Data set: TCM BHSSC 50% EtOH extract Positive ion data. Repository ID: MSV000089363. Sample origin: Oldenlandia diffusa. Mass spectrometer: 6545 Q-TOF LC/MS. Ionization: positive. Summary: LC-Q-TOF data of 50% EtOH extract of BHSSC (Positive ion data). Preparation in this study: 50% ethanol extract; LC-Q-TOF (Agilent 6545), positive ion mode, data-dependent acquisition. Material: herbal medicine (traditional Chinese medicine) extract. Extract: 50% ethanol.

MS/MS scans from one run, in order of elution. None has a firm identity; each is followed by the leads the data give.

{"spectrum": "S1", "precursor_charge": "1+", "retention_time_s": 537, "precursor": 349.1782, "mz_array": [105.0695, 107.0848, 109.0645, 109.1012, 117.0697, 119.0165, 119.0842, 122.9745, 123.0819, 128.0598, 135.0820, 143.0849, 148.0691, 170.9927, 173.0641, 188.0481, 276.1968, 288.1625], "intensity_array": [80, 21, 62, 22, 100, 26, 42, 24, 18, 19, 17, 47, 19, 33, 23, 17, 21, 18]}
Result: Fragments with one fitting formula: 143.0849 C11H11+, 117.0697 C9H9+, 109.1012 C8H13+, 109.0645 C7H9O+, 107.0848 C8H11+, 105.0695 C8H9+.

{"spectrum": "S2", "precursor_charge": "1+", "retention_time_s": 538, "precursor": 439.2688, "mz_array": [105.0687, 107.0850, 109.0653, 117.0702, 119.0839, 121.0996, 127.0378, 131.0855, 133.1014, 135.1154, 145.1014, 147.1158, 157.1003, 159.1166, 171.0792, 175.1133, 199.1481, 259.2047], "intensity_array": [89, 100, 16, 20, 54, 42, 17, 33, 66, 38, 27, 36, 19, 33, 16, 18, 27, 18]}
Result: Best ion formula, uncertain: C24H39O7+. This ion alone may not settle the call.
Peak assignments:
105.0687 C8H9+
107.0850 C8H11+
117.0702 C9H9+
127.0378 C6H7O3+
131.0855 C10H11+
135.1154 C10H15+
145.1014 C11H13+
147.1158 C11H15+
157.1003 C12H13+
159.1166 C12H15+
171.0792 C12H11O+
259.2047 C18H27O+

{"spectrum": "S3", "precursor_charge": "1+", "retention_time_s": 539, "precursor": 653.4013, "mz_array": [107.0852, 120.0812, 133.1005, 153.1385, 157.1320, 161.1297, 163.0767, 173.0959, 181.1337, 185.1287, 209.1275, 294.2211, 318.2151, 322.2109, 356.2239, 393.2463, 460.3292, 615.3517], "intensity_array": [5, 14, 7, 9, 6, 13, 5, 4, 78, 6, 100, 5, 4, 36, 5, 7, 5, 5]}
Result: Fragments with one fitting formula: 153.1385 C9H17N2+, 107.0852 C8H11+.

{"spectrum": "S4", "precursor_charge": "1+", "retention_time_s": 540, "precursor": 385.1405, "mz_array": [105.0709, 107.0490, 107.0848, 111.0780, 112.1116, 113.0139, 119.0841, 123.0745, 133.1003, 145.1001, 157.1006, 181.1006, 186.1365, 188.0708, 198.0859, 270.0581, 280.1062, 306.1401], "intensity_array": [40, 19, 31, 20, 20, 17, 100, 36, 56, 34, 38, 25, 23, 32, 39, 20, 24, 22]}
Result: Fragments with one fitting formula: 157.1006 C12H13+, 145.1001 C11H13+, 112.1116 C7H14N+, 107.0848 C8H11+, 107.0490 C7H7O+.

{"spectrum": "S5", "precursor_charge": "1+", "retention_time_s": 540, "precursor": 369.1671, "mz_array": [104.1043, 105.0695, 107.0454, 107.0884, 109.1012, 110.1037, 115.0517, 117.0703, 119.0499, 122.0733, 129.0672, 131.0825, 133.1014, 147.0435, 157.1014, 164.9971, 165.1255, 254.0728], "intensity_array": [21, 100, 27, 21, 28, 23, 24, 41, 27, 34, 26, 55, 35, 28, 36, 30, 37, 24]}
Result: Likely formula C20H26O5 ([M+Na]+, ion C20H26NaO5+). This ion alone may not settle the call.
Peak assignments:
105.0695 C8H9+
107.0454 C5H8NaO+
109.1012 C8H13+
147.0435 C9H7O2+

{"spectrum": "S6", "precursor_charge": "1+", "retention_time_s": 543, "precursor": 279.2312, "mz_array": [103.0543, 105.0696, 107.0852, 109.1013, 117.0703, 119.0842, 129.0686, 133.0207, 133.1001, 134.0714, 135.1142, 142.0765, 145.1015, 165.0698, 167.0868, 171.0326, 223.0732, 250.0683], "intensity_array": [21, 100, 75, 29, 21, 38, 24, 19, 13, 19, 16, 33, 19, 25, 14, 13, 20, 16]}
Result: Likely formula C18H30O2 ([M+H]+, ion C18H31O2+).
Peak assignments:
103.0543 C8H7+
105.0696 C8H9+
107.0852 C8H11+
109.1013 C8H13+
119.0842 C9H11+
129.0686 C10H9+
134.0714 C9H10O+•

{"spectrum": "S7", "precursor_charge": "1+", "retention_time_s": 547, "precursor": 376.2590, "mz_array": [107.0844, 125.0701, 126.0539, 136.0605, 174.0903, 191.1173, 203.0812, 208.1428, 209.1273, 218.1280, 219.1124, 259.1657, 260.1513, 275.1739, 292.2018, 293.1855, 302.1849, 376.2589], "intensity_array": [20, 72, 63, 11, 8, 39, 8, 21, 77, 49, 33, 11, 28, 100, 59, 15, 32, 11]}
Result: [M+H]+ of C21H33N3O3; best candidate, uncertain: CC(C)(C)C(=O)Nc1cc(NC(=O)C(C)(C)C)cc(NC(=O)C(C)(C)C)c1. Class: Benzene and substituted derivatives.
Structure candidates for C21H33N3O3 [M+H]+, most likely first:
CC(C)(C)C(=O)Nc1cc(NC(=O)C(C)(C)C)cc(NC(=O)C(C)(C)C)c1 (67%)
something else (33%)
Peak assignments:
107.0844 C8H11+
125.0701 C6H9N2O+
126.0539 C6H8NO2+
174.0903 C11H12NO+
191.1173 C11H15N2O+
203.0812 C11H11N2O2+
208.1428 C11H18N3O+
209.1273 C11H17N2O2+
218.1280 C12H16N3O+
219.1124 C12H15N2O2+
259.1657 C15H21N3O+•
260.1513 C15H20N2O2+•
275.1739 C16H23N2O2+
292.2018 C18H28O3+•
293.1855 C16H25N2O3+ (C5H9N lost)
302.1849 C17H24N3O2+ (C4H10O lost)
376.2589 C21H34N3O3+ (precursor)

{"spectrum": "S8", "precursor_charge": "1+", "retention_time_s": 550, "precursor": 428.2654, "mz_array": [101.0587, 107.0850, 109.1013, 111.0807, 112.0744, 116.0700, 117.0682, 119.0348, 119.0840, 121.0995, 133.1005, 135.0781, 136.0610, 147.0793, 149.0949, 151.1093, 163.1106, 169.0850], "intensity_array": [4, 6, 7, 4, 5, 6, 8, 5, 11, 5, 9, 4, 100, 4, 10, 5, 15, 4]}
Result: Fragments with one fitting formula: 163.1106 C11H15O+, 136.0610 C5H6N5+, 119.0348 C5H3N4+, 116.0700 C5H10NO2+, 107.0850 C8H11+.
